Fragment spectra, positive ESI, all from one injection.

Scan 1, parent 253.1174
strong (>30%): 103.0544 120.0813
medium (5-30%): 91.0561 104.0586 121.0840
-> Ion formula C12H17N2O4+; adduct and structure open. Elutes at 1.7 min.

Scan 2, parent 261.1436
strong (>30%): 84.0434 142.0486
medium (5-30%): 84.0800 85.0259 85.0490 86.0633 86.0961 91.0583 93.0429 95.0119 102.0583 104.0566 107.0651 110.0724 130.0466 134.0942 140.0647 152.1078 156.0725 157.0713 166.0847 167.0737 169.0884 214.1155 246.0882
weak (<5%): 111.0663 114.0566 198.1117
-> Ion C11H21N2O5+, likely [M+H]+ of C11H20N2O5; structure open. Class: Carboxylic acids and derivatives. Confidence 0.88. Elutes at 2.3 min.
Possible structures for C11H20N2O5 [M+H]+ (probability): gamma-Glutamylleucine, CC(C)CC(NC(=O)CCC(N)C(=O)O)C(=O)O 0.21; gamma-Glu-Ile, CCC(C)C(NC(=O)CCC(N)C(=O)O)C(=O)O 0.05; Glu-Leu, CC(C)CC(NC(=O)C(N)CCC(=O)O)C(=O)O 0.03; something else 0.71
Assigned peaks: 84.0434 C4H6NO+ (loss of C7H15NO4); 84.0800 C5H10N+ (loss of C6H11NO5); 86.0961 C5H12N+ (loss of C6H9NO5); 95.0119 C5H3O2+ (loss of C6H18N2O3); 142.0486 C6H8NO3+ (loss of C5H13NO2); 166.0847 C9H12NO2+ (loss of C2H9NO3); 198.1117 C10H16NO3+ (loss of CH5NO2)

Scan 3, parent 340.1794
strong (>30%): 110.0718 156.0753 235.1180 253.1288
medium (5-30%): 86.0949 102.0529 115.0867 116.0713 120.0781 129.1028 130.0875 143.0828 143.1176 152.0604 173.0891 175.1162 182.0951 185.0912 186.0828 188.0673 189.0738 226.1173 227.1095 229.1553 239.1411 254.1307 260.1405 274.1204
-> Low-mass fragments fit 156.0753 C6H10N3O2+, 143.1176 C7H15N2O+, 115.0867 C5H11N2O+. Formula: undetermined. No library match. Elutes at 2.4 min.

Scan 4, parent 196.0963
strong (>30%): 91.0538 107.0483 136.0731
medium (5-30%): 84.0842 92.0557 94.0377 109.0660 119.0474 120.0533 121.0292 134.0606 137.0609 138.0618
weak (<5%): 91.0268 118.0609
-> Tentative composition C10H14NO3+. The call may need more than this one scan. Confidence 0.55. Elutes at 1.7 min.
Assigned peaks: 91.0538 C7H7+ (loss of C3H7NO3); 107.0483 C7H7O+ (loss of C3H7NO2)

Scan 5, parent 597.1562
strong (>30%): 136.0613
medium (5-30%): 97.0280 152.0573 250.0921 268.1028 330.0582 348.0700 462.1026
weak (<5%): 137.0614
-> Tentatively Nc1ncnc2c1ncn2C1OC(COP(=O)(O)OC2C(CO)OC(n3cnc4c(N)ncnc43)C2O)C(O)C1O or a related isomer (C20H25N10O10P, [M+H]+). Class: Purine nucleotides. Confidence 0.52. Elutes at 2.3 min.
Possible structures for C20H25N10O10P [M+H]+ (probability): Nc1ncnc2c1ncn2C1OC(COP(=O)(O)OC2C(CO)OC(n3cnc4c(N)ncnc43)C2O)C(O)C1O 0.32; Nc1ncnc2c1ncn2C1OC(COP(=O)(O)OC2C(O)C(CO)OC2n2cnc3c(N)ncnc32)C(O)C1O 0.10; Nc1ncnc2c1ncn2C1OC(COP(=O)(O)OCC2OC(n3cnc4c(N)ncnc43)C(O)C2O)C(O)C1O 0.04; COC1OC(n2cnc3c(N)ncnc32)C(O)C1OP(=O)(O)OCC1OC(n2cnc3c(N)ncnc32)C(O)C1O 0.04; something else 0.50
Assigned peaks: 97.0280 C5H5O2+; 136.0613 C5H6N5+

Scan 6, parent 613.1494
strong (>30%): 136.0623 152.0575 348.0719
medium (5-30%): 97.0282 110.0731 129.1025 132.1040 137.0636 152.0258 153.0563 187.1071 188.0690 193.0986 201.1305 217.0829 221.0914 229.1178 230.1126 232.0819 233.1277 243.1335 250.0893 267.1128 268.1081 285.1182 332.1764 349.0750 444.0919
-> Tentatively Nc1nc2c(ncn2C2OC(CO)C(O)C2OP(=O)(O)OCC2OC(n3cnc4c(N)ncnc43)C(O)C2O)c(=O)[nH]1 or a related isomer (C20H25N10O11P, [M+H]+). Class: Purine nucleotides. Confidence 0.50. Elutes at 2.2 min.
Possible structures for C20H25N10O11P [M+H]+ (probability): Nc1nc2c(ncn2C2OC(COP(=O)(O)OC3C(CO)OC(n4cnc5c(N)ncnc54)C3O)C(O)C2O)c(=O)[nH]1 0.20; Nc1nc2c(ncn2C2OC(CO)C(OP(=O)(O)OCC3OC(n4cnc5c(N)ncnc54)C(O)C3O)C2O)c(=O)[nH]1 0.16; Nc1nc2c(ncn2C2OC(CO)C(O)C2OP(=O)(O)OCC2OC(n3cnc4c(N)ncnc43)C(O)C2O)c(=O)[nH]1 0.14; COC1OC(n2cnc3c(=O)[nH]c(N)nc32)C(O)C1OP(=O)(O)OCC1OC(n2cnc3c(N)ncnc32)C(O)C1O 0.04; something else 0.46
Assigned peaks: 97.0282 C5H5O2+; 129.1025 C6H13N2O+; 187.1071 C8H15N2O3+; 193.0986 C8H18O3P+; 221.0914 C11H13N2O3+; 230.1126 C9H16N3O4+; 232.0819 C10H10N5O2+; 233.1277 C13H17N2O2+; 268.1081 C13H19NO3P+

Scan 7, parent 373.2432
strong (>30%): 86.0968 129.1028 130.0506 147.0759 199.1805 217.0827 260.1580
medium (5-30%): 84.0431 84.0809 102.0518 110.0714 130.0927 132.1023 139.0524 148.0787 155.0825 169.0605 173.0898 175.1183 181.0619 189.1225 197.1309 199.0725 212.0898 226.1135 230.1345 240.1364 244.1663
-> Tentative composition C17H33N4O5+. Confidence 0.59. Elutes at 2.4 min.
Possible structures for C17H32N4O5 [M+H]+ (probability): Ile-Ile-Gln, CCC(C)C(N)C(=O)NC(C(=O)NC(CCC(N)=O)C(=O)O)C(C)CC 0.34; Ile-Leu-Gln, CCC(C)C(N)C(=O)NC(CC(C)C)C(=O)NC(CCC(N)=O)C(=O)O 0.06; Leu-Ile-Gln, CCC(C)C(NC(=O)C(N)CC(C)C)C(=O)NC(CCC(N)=O)C(=O)O 0.06; Leu-Leu-Gln, CC(C)CC(N)C(=O)NC(CC(C)C)C(=O)NC(CCC(N)=O)C(=O)O 0.05; something else 0.49
Assigned peaks: 84.0431 C4H6NO+; 84.0809 C5H10N+; 86.0968 C5H12N+; 110.0714 C5H8N3+; 147.0759 C5H11N2O3+; 169.0605 C7H9N2O3+; 175.1183 C6H15N4O2+ (loss of C11H18O3); 181.0619 C11H7N3+•; 189.1225 C8H17N2O3+ (loss of C9H16N2O2); 197.1309 C15H17+ (loss of C2H16N4O5); 199.0725 C11H9N3O+•; 212.0898 C10H14NO4+ (loss of C7H19N3O); 240.1364 C16H18NO+ (loss of CH15N3O4); 260.1580 C11H22N3O4+ (loss of C6H11NO)

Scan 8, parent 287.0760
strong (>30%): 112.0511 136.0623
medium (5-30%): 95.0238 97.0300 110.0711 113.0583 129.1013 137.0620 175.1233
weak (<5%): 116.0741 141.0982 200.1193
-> Low-mass fragments fit 95.0238 C4H3N2O+. Formula candidates: C13H11N4O4+, score 0.11. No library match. Elutes at 1.9 min.

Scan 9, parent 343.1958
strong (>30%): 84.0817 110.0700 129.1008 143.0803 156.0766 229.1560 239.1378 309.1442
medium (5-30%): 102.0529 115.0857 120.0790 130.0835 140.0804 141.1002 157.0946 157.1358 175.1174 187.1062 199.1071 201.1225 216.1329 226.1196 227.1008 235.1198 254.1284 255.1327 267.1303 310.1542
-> Ion C15H27N4O5+, likely [M+H]+ of C15H26N4O5; structure open. A better scan would help confirm this. Confidence 0.84. Elutes at 2.4 min.
Assigned peaks: 110.0700 C5H8N3+; 115.0857 C5H11N2O+; 129.1008 C6H13N2O+; 140.0804 C6H10N3O+; 143.0803 C6H11N2O2+; 156.0766 C6H10N3O2+ (loss of C9H17NO3); 175.1174 C6H15N4O2+ (loss of C9H12O3); 187.1062 C8H15N2O3+ (loss of C7H12N2O2); 199.1071 C9H15N2O3+ (loss of C6H12N2O2); 201.1225 C9H17N2O3+ (loss of C6H10N2O2); 216.1329 C9H18N3O3+ (loss of C6H9NO2); 227.1008 C10H15N2O4+ (loss of C5H12N2O); 229.1560 C14H19N3+•; 235.1198 C13H17NO3+•; 239.1378 C12H19N2O3+ (loss of C3H8N2O2); 254.1284 C15H16N3O+ (loss of H11NO4); 255.1327 C12H19N2O4+ (loss of C3H8N2O)

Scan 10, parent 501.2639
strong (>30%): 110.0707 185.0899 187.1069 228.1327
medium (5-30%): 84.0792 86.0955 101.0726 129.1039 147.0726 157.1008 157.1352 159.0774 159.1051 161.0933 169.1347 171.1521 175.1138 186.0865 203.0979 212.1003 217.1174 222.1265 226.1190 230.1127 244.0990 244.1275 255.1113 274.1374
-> Low-mass fragments fit 157.1008 C12H13+, 110.0707 C5H8N3+, 86.0955 C5H12N+. Formula: undetermined. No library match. Elutes at 2.4 min.

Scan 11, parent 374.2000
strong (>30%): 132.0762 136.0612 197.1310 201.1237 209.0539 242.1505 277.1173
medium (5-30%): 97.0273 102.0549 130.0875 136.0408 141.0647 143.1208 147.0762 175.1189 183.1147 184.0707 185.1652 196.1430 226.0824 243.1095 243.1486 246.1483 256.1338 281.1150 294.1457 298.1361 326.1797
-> Low-mass fragments fit 141.0647 C6H9N2O2+, 136.0612 C5H6N5+, 102.0549 C4H8NO2+. Formula: undetermined. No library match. Elutes at 1.4 min.

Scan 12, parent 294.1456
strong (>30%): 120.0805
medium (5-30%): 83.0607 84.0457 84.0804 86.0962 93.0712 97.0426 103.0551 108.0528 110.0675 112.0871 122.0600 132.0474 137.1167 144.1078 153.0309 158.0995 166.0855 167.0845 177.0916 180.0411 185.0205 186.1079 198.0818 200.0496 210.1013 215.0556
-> Tentative composition C17H21NNaO2+. Confidence 0.66. Elutes at 2.0 min.
Possible structures for C17H21NO2 [M+Na]+ (probability): Desomorphine, CN1CCC23c4c5ccc(O)c4OC2CCCC3C1C5 0.24; something else 0.76
Assigned peaks: 84.0804 C5H10N+; 86.0962 C5H12N+; 120.0805 C8H10N+ (loss of C9H11NaO2); 122.0600 C7H8NO+ (loss of C10H13NaO); 153.0309 C9H6NaO+ (loss of C8H15NO); 166.0855 C9H12NO2+ (loss of C8H9Na); 167.0845 C13H11+ (loss of C4H10NNaO2); 180.0411 C10H7NNaO+ (loss of C7H14O)

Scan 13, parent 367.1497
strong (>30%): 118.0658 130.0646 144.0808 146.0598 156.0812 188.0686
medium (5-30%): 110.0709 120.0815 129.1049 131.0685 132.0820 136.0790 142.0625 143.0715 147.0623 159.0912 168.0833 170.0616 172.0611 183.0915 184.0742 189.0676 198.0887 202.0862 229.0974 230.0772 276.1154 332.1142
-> Ion C17H23N2O7+, likely [M+H]+ of C17H22N2O7; structure open. A better scan would help confirm this. Confidence 0.79. Elutes at 2.1 min.
Possible structures for C17H22N2O7 [M+H]+ (probability): 1-beta-D-Glucopyranosyl-L-tryptophan, NC(Cc1cn(C2OC(CO)C(O)C(O)C2O)c2ccccc12)C(=O)O 0.35; Tryptophan 2-C-mannoside, NC(Cc1c(C2OC(CO)C(O)C(O)C2O)[nH]c2ccccc12)C(=O)O 0.08; NC(Cc1c[nH]c2ccccc12)C(=O)OC1C(O)OC(CO)C(O)C1O 0.05; something else 0.52
Assigned peaks: 130.0646 C9H8N+; 143.0715 C10H9N+•; 144.0808 C10H10N+; 146.0598 C9H8NO+; 159.0912 C10H11N2+; 183.0915 C12H11N2+ (loss of C5H12O7); 184.0742 C12H10NO+ (loss of C5H13NO6); 188.0686 C11H10NO2+ (loss of C6H13NO5)

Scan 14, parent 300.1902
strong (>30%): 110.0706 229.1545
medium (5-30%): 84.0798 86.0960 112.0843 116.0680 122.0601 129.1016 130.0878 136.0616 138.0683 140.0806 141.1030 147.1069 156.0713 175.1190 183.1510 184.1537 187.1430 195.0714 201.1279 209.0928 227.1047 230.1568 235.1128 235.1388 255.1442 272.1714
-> Low-mass fragments fit 140.0806 C6H10N3O+, 129.1016 C6H13N2O+, 110.0706 C5H8N3+, 86.0960 C5H12N+, 84.0798 C5H10N+. Formula: undetermined. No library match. Elutes at 2.4 min.

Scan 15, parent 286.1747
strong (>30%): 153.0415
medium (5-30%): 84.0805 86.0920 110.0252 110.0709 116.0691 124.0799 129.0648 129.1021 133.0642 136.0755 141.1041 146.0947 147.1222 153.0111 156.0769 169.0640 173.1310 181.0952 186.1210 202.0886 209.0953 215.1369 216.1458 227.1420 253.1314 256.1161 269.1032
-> Low-mass fragments fit 173.1310 C13H17+, 136.0755 C8H10NO+, 129.1021 C6H13N2O+, 129.0648 C5H9N2O2+, 110.0709 C5H8N3+, 84.0805 C5H10N+. Formula: undetermined. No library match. Elutes at 1.1 min.

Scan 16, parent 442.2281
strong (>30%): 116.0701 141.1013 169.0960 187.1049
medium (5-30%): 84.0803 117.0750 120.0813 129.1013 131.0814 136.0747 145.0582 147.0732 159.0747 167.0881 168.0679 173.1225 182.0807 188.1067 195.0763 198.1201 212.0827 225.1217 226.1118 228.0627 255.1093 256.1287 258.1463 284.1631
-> Ion C19H32N5O7+, likely [M+H]+ of C19H31N5O7; structure open. Class: Polypeptides. A better scan would help confirm this. Confidence 0.86. Elutes at 2.1 min.
Possible structures for C19H31N5O7 [M+H]+ (probability): CC(N)C(=O)NC(CO)C(=O)N1CCCC1C(=O)NC(C)C(=O)N1CCCC1C(=O)O (in silico) 0.09; CC(NC(=O)C1CCCN1C(=O)C(C)NC(=O)C(N)CO)C(=O)N1CCCC1C(=O)O (in silico) 0.05; something else 0.86
Assigned peaks: 84.0803 C5H10N+; 116.0701 C5H10NO2+; 129.1013 C6H13N2O+; 131.0814 C5H11N2O2+; 136.0747 C8H10NO+; 141.1013 C7H13N2O+; 159.0747 C6H11N2O3+; 169.0960 C8H13N2O2+; 182.0807 C9H12NO3+; 195.0763 C9H11N2O3+; 225.1217 C11H17N2O3+; 256.1287 C11H18N3O4+ (loss of C8H14N2O3)

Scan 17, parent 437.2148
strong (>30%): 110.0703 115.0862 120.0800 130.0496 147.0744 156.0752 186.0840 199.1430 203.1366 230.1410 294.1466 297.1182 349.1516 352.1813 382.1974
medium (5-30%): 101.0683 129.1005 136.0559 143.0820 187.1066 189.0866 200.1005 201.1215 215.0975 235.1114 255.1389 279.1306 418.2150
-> Low-mass fragments fit 130.0496 C5H8NO3+, 120.0800 C8H10N+, 115.0862 C5H11N2O+, 110.0703 C5H8N3+. Formula: undetermined. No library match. Elutes at 2.5 min.

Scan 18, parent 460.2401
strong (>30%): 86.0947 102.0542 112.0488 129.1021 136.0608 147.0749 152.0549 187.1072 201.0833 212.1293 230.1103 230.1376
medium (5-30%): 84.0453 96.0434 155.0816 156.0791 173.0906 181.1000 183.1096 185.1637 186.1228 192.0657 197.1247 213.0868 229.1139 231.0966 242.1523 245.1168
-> Tentative composition C19H34N5O8+. A better scan would help confirm this. Confidence 0.58. Elutes at 2.4 min.
Assigned peaks: 96.0434 C5H6NO+; 102.0542 C4H8NO2+; 129.1021 C6H13N2O+; 136.0608 C5H6N5+; 147.0749 C5H11N2O3+; 155.0816 C7H11N2O2+; 156.0791 C11H10N+; 173.0906 C7H13N2O3+; 181.1000 C14H13+; 183.1096 C7H13N5O+•; 185.1637 C10H21N2O+; 186.1228 C8H16N3O2+; 187.1072 C8H15N2O3+; 212.1293 C14H16N2+•; 229.1139 C5H17N4O6+; 230.1376 C11H20NO4+; 231.0966 C9H15N2O5+; 242.1523 C16H20NO+; 245.1168 C15H17O3+

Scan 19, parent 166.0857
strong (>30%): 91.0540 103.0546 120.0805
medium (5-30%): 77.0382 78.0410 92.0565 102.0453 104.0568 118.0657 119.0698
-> Tentatively Phenylalanine, NC(Cc1ccccc1)C(=O)O or a related isomer (C9H11NO2, [M+H]+). A better scan would help confirm this. Confidence 0.50. Elutes at 1.0 min.
Possible structures for C9H11NO2 [M+H]+ (probability): Phenylalanine, NC(Cc1ccccc1)C(=O)O 0.29; something else 0.71
Assigned peaks: 77.0382 C6H5+ (loss of C3H7NO2); 91.0540 C7H7+ (loss of C2H5NO2); 103.0546 C8H7+ (loss of CH5NO2); 120.0805 C8H10N+ (loss of CH2O2)

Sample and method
Source: Mus musculus
MS platform: maXis
Study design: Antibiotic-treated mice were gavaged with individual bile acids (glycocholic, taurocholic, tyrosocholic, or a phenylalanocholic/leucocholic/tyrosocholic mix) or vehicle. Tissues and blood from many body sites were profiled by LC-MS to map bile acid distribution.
Health: healthy
Extract: methanol-water (7:3)
Method: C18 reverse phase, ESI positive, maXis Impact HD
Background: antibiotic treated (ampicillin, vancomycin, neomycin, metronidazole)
Material: duodenum
Treatment: gavage of Glycocholic acid
Data set: Antibiotic Mice All Tissue
